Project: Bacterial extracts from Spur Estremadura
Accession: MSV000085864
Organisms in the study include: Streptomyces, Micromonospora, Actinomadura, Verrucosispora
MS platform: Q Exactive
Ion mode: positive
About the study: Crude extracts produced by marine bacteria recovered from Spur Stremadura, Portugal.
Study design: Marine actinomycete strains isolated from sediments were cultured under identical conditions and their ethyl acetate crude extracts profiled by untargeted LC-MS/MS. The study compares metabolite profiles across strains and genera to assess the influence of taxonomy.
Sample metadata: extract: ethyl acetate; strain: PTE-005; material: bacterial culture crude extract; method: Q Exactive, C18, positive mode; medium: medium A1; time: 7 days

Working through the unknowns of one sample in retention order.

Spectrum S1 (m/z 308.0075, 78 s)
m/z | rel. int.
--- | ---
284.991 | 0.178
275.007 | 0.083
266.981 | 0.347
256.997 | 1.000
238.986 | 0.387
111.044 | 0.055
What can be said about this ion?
By mass alone: 111.044 C6H7O2+. Formula candidates: C9H10NO9S+ (73% of fragment height). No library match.

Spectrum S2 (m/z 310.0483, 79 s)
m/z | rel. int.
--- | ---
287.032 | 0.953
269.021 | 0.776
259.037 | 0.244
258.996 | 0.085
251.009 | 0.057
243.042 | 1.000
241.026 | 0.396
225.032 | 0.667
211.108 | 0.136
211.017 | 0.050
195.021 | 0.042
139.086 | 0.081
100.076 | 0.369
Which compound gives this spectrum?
By mass alone: 100.076 C5H10NO+. No formula scored well. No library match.

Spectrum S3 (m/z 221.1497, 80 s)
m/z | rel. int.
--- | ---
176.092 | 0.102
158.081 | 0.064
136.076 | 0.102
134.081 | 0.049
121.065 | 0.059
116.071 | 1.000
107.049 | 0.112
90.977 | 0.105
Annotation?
Best ion formula, uncertain: C9H21N2O4+. Class: Carboxylic acids and derivatives. (p = 0.68).
Fragment ions: 176.092 C7H14NO4+ (C2H7N lost); 158.081 C7H12NO3+ (C2H9NO lost); 136.076 C8H10NO+ (CH11NO3 lost); 134.081 C5H12NO3+ (C4H9NO lost); 121.065 C8H9O+ (CH12N2O3 lost); 116.071 C5H10NO2+ (C4H11NO2 lost); 107.049 C7H7O+ (C2H14N2O3 lost)

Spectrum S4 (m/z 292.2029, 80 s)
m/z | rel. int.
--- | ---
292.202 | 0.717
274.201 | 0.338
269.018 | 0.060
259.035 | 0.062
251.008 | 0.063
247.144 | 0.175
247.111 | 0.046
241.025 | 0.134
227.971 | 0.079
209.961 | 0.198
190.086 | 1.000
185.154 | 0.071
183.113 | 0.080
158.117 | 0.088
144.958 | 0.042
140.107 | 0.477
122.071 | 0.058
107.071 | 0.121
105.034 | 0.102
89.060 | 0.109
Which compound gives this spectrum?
By mass alone: 140.107 C8H14NO+, 122.071 C6H8N3+, 89.060 C4H9O2+. No formula scored well. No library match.

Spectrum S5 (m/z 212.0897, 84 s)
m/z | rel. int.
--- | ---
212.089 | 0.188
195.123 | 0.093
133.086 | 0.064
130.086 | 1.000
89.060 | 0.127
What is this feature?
Likely formula C8H15NO4 ([M+Na]+, ion C8H15NNaO4+). Class: Carboxylic acids and derivatives. (p = 0.90).
Chance of each structure for C8H15NO4 [M+Na]+: CC(=O)OCCN(CCO)C(C)=O (in silico) 0.20; 2-(2-acetyloxyethylamino)ethyl acetate, CC(=O)OCCNCCOC(C)=O 0.04; not listed 0.76
Fragment ions: 212.089 precursor; 133.086 C6H13O3+ (C2H2NNaO lost); 130.086 C6H12NO2+ (C2H3NaO2 lost); 89.060 C4H9O2+ (C4H6NNaO2 lost)

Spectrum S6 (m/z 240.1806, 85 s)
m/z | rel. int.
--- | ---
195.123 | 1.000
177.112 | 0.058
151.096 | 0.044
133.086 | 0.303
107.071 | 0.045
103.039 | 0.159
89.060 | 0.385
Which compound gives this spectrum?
[M+NH4]+ of C10H22O5, probably 3,6,9,12-Tetraoxatetradecan-1-ol, CCOCCOCCOCCOCCO. Class: Organooxygen compounds. (p = 0.72).
Chance of each structure for C10H22O5 [M+NH4]+: 3,6,9,12-Tetraoxatetradecan-1-ol, CCOCCOCCOCCOCCO 0.72; not listed 0.28
Fragment ions: 195.123 C8H19O5+ (C2H7N lost); 177.112 C8H17O4+ (C2H9NO lost); 151.096 C6H15O4+ from *OCCOCCOCCO; 107.071 C4H11O3+ from *OCCOCCO; 103.039 C4H7O3+ (C6H19NO2 lost); 89.060 C4H9O2+ (C6H17NO3 lost)

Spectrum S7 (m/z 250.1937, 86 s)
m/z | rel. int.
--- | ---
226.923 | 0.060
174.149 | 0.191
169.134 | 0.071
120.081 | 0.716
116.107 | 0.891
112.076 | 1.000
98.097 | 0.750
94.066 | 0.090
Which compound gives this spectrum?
By mass alone: 116.107 C6H14NO+, 98.097 C6H12N+, 94.066 C6H8N+. No formula scored well. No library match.

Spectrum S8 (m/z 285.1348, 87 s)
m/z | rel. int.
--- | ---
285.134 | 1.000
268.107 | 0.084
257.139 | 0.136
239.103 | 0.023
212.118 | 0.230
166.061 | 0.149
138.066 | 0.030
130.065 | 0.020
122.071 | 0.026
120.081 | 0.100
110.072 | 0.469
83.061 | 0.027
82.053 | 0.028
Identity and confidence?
Likely CYCLO(-HIS-PHE), O=C1NC(Cc2cnc[nH]2)C(=O)NC1Cc1ccccc1 or a close isomer (C15H16N4O2, [M+H]+). Class: Carboxylic acids and derivatives. (p = 0.71).
Chance of each structure: CYCLO(-HIS-PHE), O=C1NC(Cc2cnc[nH]2)C(=O)NC1Cc1ccccc1 as [M+H]+ 0.71; Phe-his, NC(Cc1ccccc1)C(=O)NC(Cc1cnc[nH]1)C(=O)O as [M+H-H2O]+ 0.09; not listed 0.20
Fragment ions: 285.134 precursor; 268.107 C15H14N3O2+ (NH3 lost); 257.139 C14H17N4O+ (CO lost); 212.118 C13H14N3+ (C2H3NO2 lost); 166.061 C7H8N3O2+ (C8H9N lost); 138.066 C6H8N3O+ (C9H9NO lost); 130.065 C9H8N+ (C6H9N3O2 lost); 122.071 C6H8N3+ (C9H9NO2 lost); 120.081 C8H10N+ (C7H7N3O2 lost); 110.072 C5H8N3+ (C10H9NO2 lost); 83.061 C4H7N2+

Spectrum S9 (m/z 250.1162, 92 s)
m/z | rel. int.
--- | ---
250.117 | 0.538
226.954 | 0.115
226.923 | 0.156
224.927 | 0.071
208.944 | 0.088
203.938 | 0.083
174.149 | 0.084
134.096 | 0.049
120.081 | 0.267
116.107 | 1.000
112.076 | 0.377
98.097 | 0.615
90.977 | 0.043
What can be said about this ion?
Likely formula C10H17N3O3 ([M+Na]+, ion C10H17N3NaO3+). Class: Carboxylic acids and derivatives. This ion alone may not settle the call. (p = 0.83).
Fragment ions: 250.117 precursor; 134.096 C9H12N+ (CH5N2NaO3 lost); 120.081 C8H10N+ (C2H7N2NaO3 lost); 116.107 C6H14NO+ (C4H3N2NaO2 lost); 112.076 C6H10NO+ (C4H7N2NaO2 lost); 98.097 C6H12N+ (C4H5N2NaO3 lost)

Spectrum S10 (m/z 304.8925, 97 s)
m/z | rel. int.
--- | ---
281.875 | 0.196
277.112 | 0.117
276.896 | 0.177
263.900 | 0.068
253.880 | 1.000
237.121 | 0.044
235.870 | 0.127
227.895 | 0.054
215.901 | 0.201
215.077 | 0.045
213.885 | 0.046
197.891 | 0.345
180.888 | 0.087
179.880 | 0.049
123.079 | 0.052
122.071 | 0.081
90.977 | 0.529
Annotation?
Likely inorganic or metal-containing ion. (p = 0.80)

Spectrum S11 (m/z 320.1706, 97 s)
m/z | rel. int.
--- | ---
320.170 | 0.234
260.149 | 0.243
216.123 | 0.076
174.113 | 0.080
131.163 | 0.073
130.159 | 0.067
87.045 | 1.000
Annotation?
Likely formula C14H25NO7 ([M+H]+, ion C14H26NO7+). (p = 0.81).
Chance of each structure for C14H25NO7 [M+H]+: CC(=O)OCCOCCN(CCOC(C)=O)CCOC(C)=O 0.50; not listed 0.50
Fragment ions: 320.170 precursor; 260.149 C12H22NO5+ (C2H4O2 lost); 216.123 C10H18NO4+ (C4H8O3 lost); 174.113 C8H16NO3+ (C6H10O4 lost); 130.159 C8H20N+ (C6H6O7 lost); 87.045 C4H7O2+

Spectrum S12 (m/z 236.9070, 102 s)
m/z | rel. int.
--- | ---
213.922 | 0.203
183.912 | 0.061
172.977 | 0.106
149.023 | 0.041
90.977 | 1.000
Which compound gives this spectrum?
Likely inorganic or metal-containing ion. (p = 0.80)

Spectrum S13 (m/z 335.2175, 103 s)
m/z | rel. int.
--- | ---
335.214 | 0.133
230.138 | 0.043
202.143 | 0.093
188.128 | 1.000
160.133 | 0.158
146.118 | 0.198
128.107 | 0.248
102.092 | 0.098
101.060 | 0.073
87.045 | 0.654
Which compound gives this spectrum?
Best ion formula, uncertain: C15H31N2O6+. (p = 0.61).
Fragment ions: 335.214 precursor; 230.138 C11H20NO4+ (C4H11NO2 lost); 202.143 C10H20NO3+ (C5H11NO3 lost); 188.128 C9H18NO3+ (C6H13NO3 lost); 160.133 C8H18NO2+ (C7H13NO4 lost); 146.118 C7H16NO2+ (C8H15NO4 lost); 128.107 C7H14NO+; 102.092 C5H12NO+; 101.060 C5H9O2+; 87.045 C4H7O2+

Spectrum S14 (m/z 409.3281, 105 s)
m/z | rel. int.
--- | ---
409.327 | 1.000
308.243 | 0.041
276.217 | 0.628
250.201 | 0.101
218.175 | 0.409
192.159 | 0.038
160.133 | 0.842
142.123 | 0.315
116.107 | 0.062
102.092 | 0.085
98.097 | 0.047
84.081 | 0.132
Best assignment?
By mass alone: 160.133 C8H18NO2+, 142.123 C8H16NO+, 116.107 C6H14NO+, 102.092 C5H12NO+, 98.097 C6H12N+, 84.081 C5H10N+. No formula scored well. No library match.

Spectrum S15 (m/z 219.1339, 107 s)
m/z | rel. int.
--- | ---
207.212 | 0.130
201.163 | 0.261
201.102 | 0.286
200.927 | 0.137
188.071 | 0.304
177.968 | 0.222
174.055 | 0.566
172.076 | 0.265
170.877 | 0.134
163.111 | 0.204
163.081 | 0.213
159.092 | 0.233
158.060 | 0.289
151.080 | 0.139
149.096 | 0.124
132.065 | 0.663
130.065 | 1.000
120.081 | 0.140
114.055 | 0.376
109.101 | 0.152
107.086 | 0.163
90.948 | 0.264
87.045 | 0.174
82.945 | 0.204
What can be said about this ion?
By mass alone: 132.065 C5H10NO3+, 114.055 C5H8NO2+, 109.101 C8H13+. No formula scored well. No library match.

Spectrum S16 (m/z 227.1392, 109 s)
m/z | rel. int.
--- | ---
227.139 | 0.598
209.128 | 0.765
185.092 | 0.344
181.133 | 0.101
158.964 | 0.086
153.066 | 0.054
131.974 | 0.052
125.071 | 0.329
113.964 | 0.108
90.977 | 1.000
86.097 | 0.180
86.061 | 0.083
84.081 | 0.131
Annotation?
Likely formula C11H18N2O3 ([M+H]+, ion C11H19N2O3+). Class: Carboxylic acids and derivatives. (p = 0.96).
Chance of each structure for C11H18N2O3 [M+H]+: cyclo(2-Hydroxy-Pro-Leu), CC(C)CC1NC(=O)C2(O)CCCN2C1=O 0.49; CCC(C)C1NC(=O)C2CCC(O)N2C1=O 0.07; CC(C)CC1NC(=O)C2C(O)CCN2C1=O 0.04; CCC(C)C1NC(=O)C2C(O)CCN2C1=O 0.04; not listed 0.36
Fragment ions: 227.139 precursor; 209.128 C11H17N2O2+ (H2O lost); 185.092 C8H13N2O3+ (C3H6 lost); 181.133 C10H17N2O+ (CH2O2 lost); 153.066 C7H9N2O2+ (C4H10O lost); 125.071 C6H9N2O+ (C5H10O2 lost); 86.097 C5H12N+ (C6H7NO3 lost); 86.061 C4H8NO+ (C7H11NO2 lost); 84.081 C5H10N+ (C6H9NO3 lost)
